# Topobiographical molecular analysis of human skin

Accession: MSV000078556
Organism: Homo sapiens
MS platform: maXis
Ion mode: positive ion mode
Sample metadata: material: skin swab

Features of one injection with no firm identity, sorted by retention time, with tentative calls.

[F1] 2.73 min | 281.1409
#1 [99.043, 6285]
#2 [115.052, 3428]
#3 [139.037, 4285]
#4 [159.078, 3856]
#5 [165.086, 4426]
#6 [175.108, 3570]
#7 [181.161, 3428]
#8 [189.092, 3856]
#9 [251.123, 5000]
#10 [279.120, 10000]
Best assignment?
Ion formula probably C15H21O5+.

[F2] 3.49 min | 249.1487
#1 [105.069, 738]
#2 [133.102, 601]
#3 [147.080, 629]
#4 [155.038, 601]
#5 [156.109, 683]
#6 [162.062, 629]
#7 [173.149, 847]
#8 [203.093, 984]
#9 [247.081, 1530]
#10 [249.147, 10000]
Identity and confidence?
Ion formula probably C15H21O3+.

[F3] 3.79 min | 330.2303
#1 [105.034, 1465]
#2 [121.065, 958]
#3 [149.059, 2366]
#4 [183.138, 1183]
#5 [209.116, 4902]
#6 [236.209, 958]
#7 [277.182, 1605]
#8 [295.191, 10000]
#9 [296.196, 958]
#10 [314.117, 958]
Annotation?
Ion formula probably C17H32NO5+. A better scan would help confirm this.
Fragment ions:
  m/z 105.034 C7H5O+
  m/z 121.065 C8H9O+
  m/z 149.059 C9H9O2+
  m/z 183.138 C11H19O2+
  m/z 295.191 C17H27O4+ (H2O + NH3 lost)

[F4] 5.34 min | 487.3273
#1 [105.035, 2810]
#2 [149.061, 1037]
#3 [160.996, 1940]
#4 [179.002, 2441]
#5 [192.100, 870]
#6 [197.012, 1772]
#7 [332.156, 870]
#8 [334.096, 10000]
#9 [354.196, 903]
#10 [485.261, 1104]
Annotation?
Ion formula probably C24H48NaO8+. This ion alone may not settle the call. Some main peaks are unassigned, so the spectrum may be mixed.
